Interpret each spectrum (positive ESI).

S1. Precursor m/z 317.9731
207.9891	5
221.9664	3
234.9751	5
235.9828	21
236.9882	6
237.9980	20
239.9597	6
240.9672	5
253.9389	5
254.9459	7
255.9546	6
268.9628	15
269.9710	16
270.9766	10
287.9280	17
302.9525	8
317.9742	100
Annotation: Reads as inorganic or metal-containing ion. RT = 11.2 min

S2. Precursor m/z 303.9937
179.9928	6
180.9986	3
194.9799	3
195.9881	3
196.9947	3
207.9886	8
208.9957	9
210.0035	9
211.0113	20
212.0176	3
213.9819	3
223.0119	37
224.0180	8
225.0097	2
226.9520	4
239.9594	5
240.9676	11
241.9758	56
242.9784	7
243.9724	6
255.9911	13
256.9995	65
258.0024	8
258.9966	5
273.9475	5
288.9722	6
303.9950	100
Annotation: Losses from the precursor: CH4S to 255.9911. Ranked ion formulas (unconfirmed): C10H10NO6S2+, score 0.70. Top candidate: [M+H]+ of C10H9NO6S2. If C10H10NO6S2+: fragments: 255.9911 C9H6NO6S+, 243.9724 C8H6NO4S2+, 212.0176 C8H6NO6+, 207.9886 C9H6NOS2+. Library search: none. RT = 10.7 min

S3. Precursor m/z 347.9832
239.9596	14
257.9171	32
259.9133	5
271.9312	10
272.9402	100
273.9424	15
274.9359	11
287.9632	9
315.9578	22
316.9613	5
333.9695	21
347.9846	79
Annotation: Reads as inorganic or metal-containing ion. RT = 11.2 min

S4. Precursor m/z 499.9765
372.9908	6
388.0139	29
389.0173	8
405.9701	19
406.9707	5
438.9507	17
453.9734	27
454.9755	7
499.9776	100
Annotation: Reads as inorganic or metal-containing ion. RT = 11.6 min

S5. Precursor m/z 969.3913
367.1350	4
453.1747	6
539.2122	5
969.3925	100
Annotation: C44H66NaO22+; most likely C44H66O22 as [M+Na]+. No structure assigned. A better scan would help confirm this. RT = 13.3 min.
Chance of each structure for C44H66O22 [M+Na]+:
CC1CC(=O)OC(C)CC(=O)OC(C)CC(=O)OC(C)CC(=O)OC(C)CC(=O)OC(C)CC(=O)OC(C)CC(=O)OC(C)CC(=O)OC(C)CC(=O)OC(C)CC(=O)OC(C)CC(=O)O1 (in silico), p=0.13
none of these, p=0.87
Annotated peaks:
367.1350 C16H24NaO8+
969.3925 C44H66NaO22+ precursor

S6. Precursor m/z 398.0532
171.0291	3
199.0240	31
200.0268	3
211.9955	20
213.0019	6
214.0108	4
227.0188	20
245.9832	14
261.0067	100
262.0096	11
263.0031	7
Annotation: Ranked ion formulas (unconfirmed): C16H16NO9S+, score 0.50. If C16H16NO9S+: peaks explained: 261.0067 C9H9O7S+, 227.0188 C9H7O7+, 199.0240 C8H7O6+. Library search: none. RT = 10.8 min

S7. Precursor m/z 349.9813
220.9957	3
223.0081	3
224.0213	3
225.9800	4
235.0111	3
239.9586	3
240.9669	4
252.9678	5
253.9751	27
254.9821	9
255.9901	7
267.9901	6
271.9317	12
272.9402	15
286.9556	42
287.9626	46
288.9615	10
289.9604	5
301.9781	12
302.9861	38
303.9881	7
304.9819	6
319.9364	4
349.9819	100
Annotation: Reads as inorganic or metal-containing ion. RT = 11.9 min

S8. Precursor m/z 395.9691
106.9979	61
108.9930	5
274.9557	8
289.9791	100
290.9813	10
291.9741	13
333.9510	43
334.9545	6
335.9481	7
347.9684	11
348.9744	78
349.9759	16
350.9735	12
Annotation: Reads as inorganic or metal-containing ion. RT = 11.6 min

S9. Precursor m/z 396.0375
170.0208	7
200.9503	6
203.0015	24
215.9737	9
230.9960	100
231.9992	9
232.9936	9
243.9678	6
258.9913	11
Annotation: Ranked ion formulas (unconfirmed): C12H14NO14+, score 0.12. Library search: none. RT = 11.1 min

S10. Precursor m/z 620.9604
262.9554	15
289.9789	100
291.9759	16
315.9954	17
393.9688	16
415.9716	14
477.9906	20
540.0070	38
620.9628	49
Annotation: Reads as inorganic or metal-containing ion. A better scan would help confirm this. RT = 11.4 min

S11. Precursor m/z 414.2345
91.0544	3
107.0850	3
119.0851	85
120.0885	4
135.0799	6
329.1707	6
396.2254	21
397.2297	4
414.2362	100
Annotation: C21H33N3NaO4+; most likely C21H33N3O4 as [M+Na]+. No structure assigned. Class: Benzene and substituted derivatives. This ion alone may not settle the call. RT = 10.7 min.
Annotated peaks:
119.0851 C9H11+
135.0799 C9H11O+
329.1707 C18H26NaO4+ (C3H7N3 lost)
396.2254 C21H31N3NaO3+ (H2O lost)
414.2362 C21H33N3NaO4+ precursor

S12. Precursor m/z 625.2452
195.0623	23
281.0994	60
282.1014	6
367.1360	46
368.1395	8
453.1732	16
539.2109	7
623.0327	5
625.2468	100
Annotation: [M+Na]+ of C28H42O14; best candidate, uncertain: CC1CC(=O)OC(C)CC(=O)OC(C)CC(=O)OC(C)CC(=O)OC(C)CC(=O)OC(C)CC(=O)OC(C)CC(=O)O1. Class: Carboxylic acids and derivatives. RT = 11.1 min.
Chance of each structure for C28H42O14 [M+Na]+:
CC1CC(=O)OC(C)CC(=O)OC(C)CC(=O)OC(C)CC(=O)OC(C)CC(=O)OC(C)CC(=O)OC(C)CC(=O)O1, p=0.59
CCC1OC(=O)C(CC)OC(=O)C(CC)OC(=O)C(CC)OC(=O)C(CC)OC(=O)C(CC)OC(=O)C(CC)OC1=O, p=0.06
none of these, p=0.35
Annotated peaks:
195.0623 C8H12NaO4+
625.2468 C28H42NaO14+ precursor

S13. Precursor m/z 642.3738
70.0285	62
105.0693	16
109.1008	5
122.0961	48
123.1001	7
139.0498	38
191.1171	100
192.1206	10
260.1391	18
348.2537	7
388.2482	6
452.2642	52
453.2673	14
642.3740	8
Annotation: Small ions: 122.0961 C8H12N+, 109.1008 C8H13+, 105.0693 C8H9+, 70.0285 C3H4NO+. Formula: undetermined. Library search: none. RT = 13.1 min

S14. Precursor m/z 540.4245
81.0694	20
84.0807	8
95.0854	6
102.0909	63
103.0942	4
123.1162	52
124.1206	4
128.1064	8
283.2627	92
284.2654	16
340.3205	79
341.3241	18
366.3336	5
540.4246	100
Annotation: C31H58NO6+; most likely C31H57NO6 as [M+H]+. No structure assigned. RT = 13.9 min.
Chance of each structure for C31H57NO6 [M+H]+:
CCCCCCCCCCCCCCCC(=O)OCCN1C(C)(C)CC(OC(=O)CCC(=O)O)CC1(C)C (in silico), p=0.23
none of these, p=0.77
Annotated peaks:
81.0694 C6H9+
84.0807 C5H10N+
95.0854 C7H11+
102.0909 C5H12NO+
123.1162 C9H15+
128.1064 C7H14NO+
283.2627 C18H35O2+
340.3205 C21H42NO2+
366.3336 C23H44NO2+
540.4246 C31H58NO6+ precursor

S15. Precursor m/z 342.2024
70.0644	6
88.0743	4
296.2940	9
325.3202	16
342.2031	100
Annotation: Tentative composition C19H29NNaO3+. RT = 11.3 min

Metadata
Species: Burkholderia
Acquired on: impact
Run details: time: 48 h; strain: Burkholderia cenocepacia J2315; medium: LB; extract: ethyl acetate
Dataset: Burkholderia trimethoprim LB
Tags: Burkholderia, Trimethoprim
